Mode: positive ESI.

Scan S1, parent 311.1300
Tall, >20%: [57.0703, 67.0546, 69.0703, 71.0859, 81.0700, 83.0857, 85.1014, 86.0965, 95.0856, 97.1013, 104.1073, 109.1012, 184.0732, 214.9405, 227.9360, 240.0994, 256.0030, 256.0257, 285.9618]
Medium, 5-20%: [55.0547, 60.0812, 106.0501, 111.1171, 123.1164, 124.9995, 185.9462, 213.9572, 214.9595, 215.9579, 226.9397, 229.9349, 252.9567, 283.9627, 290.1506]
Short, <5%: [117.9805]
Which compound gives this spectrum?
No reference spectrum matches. Formula: undetermined. Small ions: 123.1164 C9H15+, 111.1171 C8H15+, 109.1012 C8H13+, 106.0501 C3H8NO3+, 104.1073 C5H14NO+, 97.1013 C7H13+, 95.0856 C7H11+, 86.0965 C5H12N+, 85.1014 C6H13+, 83.0857 C6H11+, 81.0700 C6H9+, 71.0859 C5H11+, 69.0703 C5H9+, 67.0546 C5H7+, 60.0812 C3H10N+, 57.0703 C4H9+, 55.0547 C4H7+. Commonly read as 104.1073 (choline), though other structures fit. Eluted at 417 s.

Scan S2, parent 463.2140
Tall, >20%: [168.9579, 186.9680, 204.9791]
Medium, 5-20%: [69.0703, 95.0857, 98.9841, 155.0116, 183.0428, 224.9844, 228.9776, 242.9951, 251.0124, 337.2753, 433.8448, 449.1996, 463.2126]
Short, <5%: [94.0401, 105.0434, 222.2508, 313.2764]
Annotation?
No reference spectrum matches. Formula: undetermined. Small ions: 95.0857 C7H11+, 69.0703 C5H9+. Eluted at 433 s.

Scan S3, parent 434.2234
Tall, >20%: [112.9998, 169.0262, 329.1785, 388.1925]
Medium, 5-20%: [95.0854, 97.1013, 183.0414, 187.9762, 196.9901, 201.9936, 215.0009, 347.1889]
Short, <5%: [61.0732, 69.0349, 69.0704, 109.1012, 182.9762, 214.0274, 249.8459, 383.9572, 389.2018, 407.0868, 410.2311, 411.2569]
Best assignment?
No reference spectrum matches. Formula: undetermined. Small ions: 97.1013 C7H13+, 95.0854 C7H11+. Eluted at 495 s.

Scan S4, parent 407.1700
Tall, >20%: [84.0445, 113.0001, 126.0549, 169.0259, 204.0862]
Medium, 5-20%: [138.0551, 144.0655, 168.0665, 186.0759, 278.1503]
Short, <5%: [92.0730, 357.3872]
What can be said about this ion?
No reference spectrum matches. Formula: undetermined. Small ions: 144.0655 C6H10NO3+, 138.0551 C7H8NO2+, 126.0549 C6H8NO2+, 84.0445 C4H6NO+. Commonly read as 84.0445 (glutamate or glutamine fragment), though other structures fit. Eluted at 514 s.

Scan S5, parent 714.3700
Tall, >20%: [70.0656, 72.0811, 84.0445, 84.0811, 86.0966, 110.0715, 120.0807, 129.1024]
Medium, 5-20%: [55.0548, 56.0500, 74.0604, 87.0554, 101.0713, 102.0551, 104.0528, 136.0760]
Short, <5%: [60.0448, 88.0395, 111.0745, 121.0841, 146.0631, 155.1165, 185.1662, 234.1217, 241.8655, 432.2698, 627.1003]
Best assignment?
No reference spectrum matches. Formula: undetermined. Small ions: 136.0760 C8H10NO+, 129.1024 C6H13N2O+, 120.0807 C8H10N+, 110.0715 C5H8N3+, 102.0551 C4H8NO2+, 101.0713 C4H9N2O+, 87.0554 C3H7N2O+, 86.0966 C5H12N+, 84.0811 C5H10N+, 84.0445 C4H6NO+, 74.0604 C3H8NO+, 72.0811 C4H10N+, 70.0656 C4H8N+, 56.0500 C3H6N+, 55.0548 C4H7+. Commonly read as 136.0760 (tyrosine immonium), 120.0807 (phenylalanine immonium), 110.0715 (histidine immonium), though other structures fit. Eluted at 721 s.

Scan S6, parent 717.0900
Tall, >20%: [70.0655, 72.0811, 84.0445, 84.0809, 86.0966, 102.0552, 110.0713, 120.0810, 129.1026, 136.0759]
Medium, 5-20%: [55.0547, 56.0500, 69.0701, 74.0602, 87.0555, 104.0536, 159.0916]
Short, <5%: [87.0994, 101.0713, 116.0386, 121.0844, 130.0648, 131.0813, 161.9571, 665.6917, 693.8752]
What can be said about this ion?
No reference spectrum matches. Formula: undetermined. Small ions: 159.0916 C10H11N2+, 136.0759 C8H10NO+, 129.1026 C6H13N2O+, 120.0810 C8H10N+, 110.0713 C5H8N3+, 102.0552 C4H8NO2+, 87.0555 C3H7N2O+, 86.0966 C5H12N+, 84.0809 C5H10N+, 84.0445 C4H6NO+, 74.0602 C3H8NO+, 72.0811 C4H10N+, 70.0655 C4H8N+, 69.0701 C5H9+, 56.0500 C3H6N+, 55.0547 C4H7+. Commonly read as 136.0759 (tyrosine immonium), 120.0810 (phenylalanine immonium), 110.0713 (histidine immonium), though other structures fit. Eluted at 721 s.

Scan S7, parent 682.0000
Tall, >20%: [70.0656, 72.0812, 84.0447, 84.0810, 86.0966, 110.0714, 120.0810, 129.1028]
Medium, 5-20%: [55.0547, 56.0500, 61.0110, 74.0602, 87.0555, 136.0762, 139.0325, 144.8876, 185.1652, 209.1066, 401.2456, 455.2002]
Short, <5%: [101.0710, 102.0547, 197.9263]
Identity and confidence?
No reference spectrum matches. Formula: undetermined. Small ions: 136.0762 C8H10NO+, 129.1028 C6H13N2O+, 120.0810 C8H10N+, 110.0714 C5H8N3+, 87.0555 C3H7N2O+, 86.0966 C5H12N+, 84.0810 C5H10N+, 84.0447 C4H6NO+, 74.0602 C3H8NO+, 72.0812 C4H10N+, 70.0656 C4H8N+, 56.0500 C3H6N+, 55.0547 C4H7+. Commonly read as 120.0810 (phenylalanine immonium), 110.0714 (histidine immonium), 86.0966 (leucine or isoleucine immonium), though other structures fit. Eluted at 722 s.

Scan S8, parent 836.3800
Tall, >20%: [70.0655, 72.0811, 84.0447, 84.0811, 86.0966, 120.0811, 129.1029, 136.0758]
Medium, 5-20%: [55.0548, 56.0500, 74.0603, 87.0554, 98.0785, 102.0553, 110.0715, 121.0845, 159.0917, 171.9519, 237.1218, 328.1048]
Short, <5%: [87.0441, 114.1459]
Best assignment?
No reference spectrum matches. Formula: undetermined. Small ions: 159.0917 C10H11N2+, 136.0758 C8H10NO+, 129.1029 C6H13N2O+, 120.0811 C8H10N+, 110.0715 C5H8N3+, 102.0553 C4H8NO2+, 87.0554 C3H7N2O+, 86.0966 C5H12N+, 84.0811 C5H10N+, 84.0447 C4H6NO+, 74.0603 C3H8NO+, 72.0811 C4H10N+, 70.0655 C4H8N+, 56.0500 C3H6N+, 55.0548 C4H7+. Commonly read as 136.0758 (tyrosine immonium), 120.0811 (phenylalanine immonium), 86.0966 (leucine or isoleucine immonium), though other structures fit. Eluted at 723 s.

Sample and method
Organism or sample type: Mus musculus
Mass spectrometer: Q Exactive
Study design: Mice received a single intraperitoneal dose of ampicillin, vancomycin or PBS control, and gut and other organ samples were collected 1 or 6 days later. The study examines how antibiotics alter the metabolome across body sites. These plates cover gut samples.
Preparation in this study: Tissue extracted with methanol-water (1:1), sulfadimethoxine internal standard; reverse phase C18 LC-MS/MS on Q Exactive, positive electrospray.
Material: jejunum
Extract: methanol-water (1:1)
Method: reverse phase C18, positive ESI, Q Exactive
Title: ABX 3D Mouse Plates 1-16
Accession: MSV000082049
